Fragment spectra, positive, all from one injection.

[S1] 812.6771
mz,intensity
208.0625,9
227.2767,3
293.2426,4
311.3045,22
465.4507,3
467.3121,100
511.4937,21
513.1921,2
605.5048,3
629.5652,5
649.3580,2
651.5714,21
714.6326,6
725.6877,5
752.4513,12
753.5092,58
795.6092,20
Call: Tentative composition C51H90NO6+. A better scan would help confirm this. Much of the strong signal is not assigned to this ion. Eluted at 19.9 min.

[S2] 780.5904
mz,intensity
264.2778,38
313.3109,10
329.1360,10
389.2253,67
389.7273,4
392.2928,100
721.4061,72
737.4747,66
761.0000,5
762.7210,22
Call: Tentative composition C45H83NO7P+. Much of the strong signal is not assigned to this ion. Eluted at 16.6 min.

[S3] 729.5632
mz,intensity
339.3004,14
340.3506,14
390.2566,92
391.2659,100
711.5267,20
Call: Tentatively the lipid PE O-36:3 (C41H78NO7P, [M+H]+). The selected precursor is its M+1 isotope peak. Eluted at 15.6 min.

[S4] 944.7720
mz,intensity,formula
293.1570,2,
311.2395,8,C22H31O+
337.4004,5,
573.6368,3,
597.4197,4,C37H57O6+
599.4128,100,
601.4816,4,C38H65O5+
623.3058,9,
625.5202,2,
645.4210,3,
647.5703,31,C45H75O2+
876.7254,2,
909.7760,5,
927.6031,61,
Call: Tentative composition C61H102NO6+. A better scan would help confirm this. Eluted at 20.7 min.

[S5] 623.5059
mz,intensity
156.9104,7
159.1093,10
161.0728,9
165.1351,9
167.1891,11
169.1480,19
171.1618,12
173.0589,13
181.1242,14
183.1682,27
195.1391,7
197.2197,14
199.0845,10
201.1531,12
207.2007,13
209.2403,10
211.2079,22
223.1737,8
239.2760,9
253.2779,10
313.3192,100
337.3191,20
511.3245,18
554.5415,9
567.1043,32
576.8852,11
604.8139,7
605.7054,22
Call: Tentative composition C41H67O4+. A better scan would help confirm this. Much of the strong signal is not assigned to this ion. Eluted at 11.8 min.

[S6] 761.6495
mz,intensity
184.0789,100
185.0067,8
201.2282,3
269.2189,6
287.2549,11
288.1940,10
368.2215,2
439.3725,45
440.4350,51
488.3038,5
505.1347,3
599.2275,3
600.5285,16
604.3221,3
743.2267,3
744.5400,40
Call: Tentative composition C43H90N2O6P+. Much of the strong signal is not assigned to this ion. Eluted at 19.5 min.

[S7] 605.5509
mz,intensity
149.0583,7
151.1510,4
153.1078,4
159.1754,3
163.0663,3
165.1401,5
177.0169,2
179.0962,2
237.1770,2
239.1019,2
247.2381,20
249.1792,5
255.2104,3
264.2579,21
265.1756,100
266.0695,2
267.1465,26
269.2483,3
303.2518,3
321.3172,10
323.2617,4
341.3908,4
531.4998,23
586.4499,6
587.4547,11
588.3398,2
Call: Tentative composition C39H73O4+. Much of the strong signal is not assigned to this ion. Eluted at 16.2 min.

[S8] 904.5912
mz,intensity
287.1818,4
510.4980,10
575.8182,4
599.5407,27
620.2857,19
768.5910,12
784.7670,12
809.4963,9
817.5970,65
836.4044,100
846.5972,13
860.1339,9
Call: Tentative composition C47H87NO13P+. Eluted at 11.4 min.

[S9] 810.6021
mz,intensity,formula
183.9950,56,
264.2484,14,
497.2834,3,
618.5443,2,
630.5719,100,
632.7013,11,
648.5081,48,C39H71NO4P+
750.4012,6,
751.5161,19,
Call: Tentatively the lipid PC 38:4 (C46H84NO8P, [M+H]+). A better scan would help confirm this. Eluted at 17.5 min.

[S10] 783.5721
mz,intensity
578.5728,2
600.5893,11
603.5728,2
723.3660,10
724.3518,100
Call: Tentative composition C44H81NO8P+. The selected precursor is its M+1 isotope peak. Eluted at 17.1 min.

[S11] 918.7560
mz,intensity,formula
267.2848,4,
285.2848,5,
287.2736,3,
293.1979,3,
311.2476,8,
319.3619,2,
335.3568,3,
337.3075,13,C22H41O2+
547.5793,5,C38H75O+
555.4731,2,
572.3192,4,
573.3990,71,
575.4318,2,
595.4587,3,
597.3851,47,
599.4177,59,
601.4867,3,
615.3788,2,
619.4698,4,
621.5401,34,C39H73O5+
623.5096,16,
647.4258,9,
855.7615,5,
872.5223,3,
883.6042,12,
901.5817,100,
902.2168,3,
Call: Tentative composition C59H100NO6+. Eluted at 20.5 min.

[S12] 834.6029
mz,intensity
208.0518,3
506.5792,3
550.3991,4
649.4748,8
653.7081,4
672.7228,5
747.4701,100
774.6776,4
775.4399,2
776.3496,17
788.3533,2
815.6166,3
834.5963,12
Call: Tentative composition C46H86NNaO8P+. This ion alone may not settle the call. Much of the strong signal is not assigned to this ion. Eluted at 14.9 min.

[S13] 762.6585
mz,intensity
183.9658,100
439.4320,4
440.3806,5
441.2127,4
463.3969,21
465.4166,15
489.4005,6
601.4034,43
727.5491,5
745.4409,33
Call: Tentative composition C47H88NO6+. A better scan would help confirm this. Much of the strong signal is not assigned to this ion. Eluted at 19.5 min.

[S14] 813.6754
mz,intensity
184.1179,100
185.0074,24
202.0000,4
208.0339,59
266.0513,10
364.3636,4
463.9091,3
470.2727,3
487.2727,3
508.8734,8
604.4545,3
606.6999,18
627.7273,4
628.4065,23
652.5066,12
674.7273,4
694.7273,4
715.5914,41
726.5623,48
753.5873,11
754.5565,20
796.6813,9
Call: Tentative composition C51H90NO6+. The selected precursor is its M+1 isotope peak. Eluted at 18.6 min.

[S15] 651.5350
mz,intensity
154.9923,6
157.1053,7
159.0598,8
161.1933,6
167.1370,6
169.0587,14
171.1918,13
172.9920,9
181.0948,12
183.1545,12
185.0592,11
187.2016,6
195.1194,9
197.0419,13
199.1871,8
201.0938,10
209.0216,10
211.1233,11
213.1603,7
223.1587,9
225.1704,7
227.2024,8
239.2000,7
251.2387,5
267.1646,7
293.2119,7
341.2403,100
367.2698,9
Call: Tentative composition C43H71O4+. A better scan would help confirm this. Much of the strong signal is not assigned to this ion. Eluted at 13.1 min.

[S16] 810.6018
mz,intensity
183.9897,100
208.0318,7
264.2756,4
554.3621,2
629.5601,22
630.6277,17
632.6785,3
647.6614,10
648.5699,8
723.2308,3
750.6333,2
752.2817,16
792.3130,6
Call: Tentative composition C46H85NO8P+. Much of the strong signal is not assigned to this ion. Eluted at 15.3 min.

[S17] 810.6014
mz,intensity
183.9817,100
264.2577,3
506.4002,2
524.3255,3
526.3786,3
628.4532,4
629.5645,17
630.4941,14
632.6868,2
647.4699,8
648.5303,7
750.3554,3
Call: Tentative composition C46H85NO8P+. A better scan would help confirm this. Much of the strong signal is not assigned to this ion. Eluted at 16.4 min.

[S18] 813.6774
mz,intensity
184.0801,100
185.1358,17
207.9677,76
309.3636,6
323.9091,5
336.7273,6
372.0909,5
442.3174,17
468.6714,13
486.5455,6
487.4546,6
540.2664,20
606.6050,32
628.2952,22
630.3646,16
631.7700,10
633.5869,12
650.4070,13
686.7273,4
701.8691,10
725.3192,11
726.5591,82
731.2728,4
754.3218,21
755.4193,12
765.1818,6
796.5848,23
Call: Tentative composition C51H90NO6+. The selected precursor is its M+1 isotope peak. Eluted at 18.7 min.

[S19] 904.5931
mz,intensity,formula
208.1818,2,
269.1350,5,C21H17+
286.9305,100,
288.0193,13,
486.3636,3,
599.5020,87,C39H67O4+
648.4545,3,
662.4546,3,
679.4138,5,
817.4468,73,
844.1818,3,
851.4993,6,
853.1818,2,
859.2728,3,
Call: Tentative composition C47H87NO13P+. A better scan would help confirm this. Eluted at 11.0 min.

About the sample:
Organism: Mus musculus
Acquired on: LTQ-FT Thermo Scientific
Sample metadata: genotype: wild type; treatment: fed normal chow diet; method: TG positive mode LC-MS, LTQ ion trap; material: hepatocyte lipid droplets
Project: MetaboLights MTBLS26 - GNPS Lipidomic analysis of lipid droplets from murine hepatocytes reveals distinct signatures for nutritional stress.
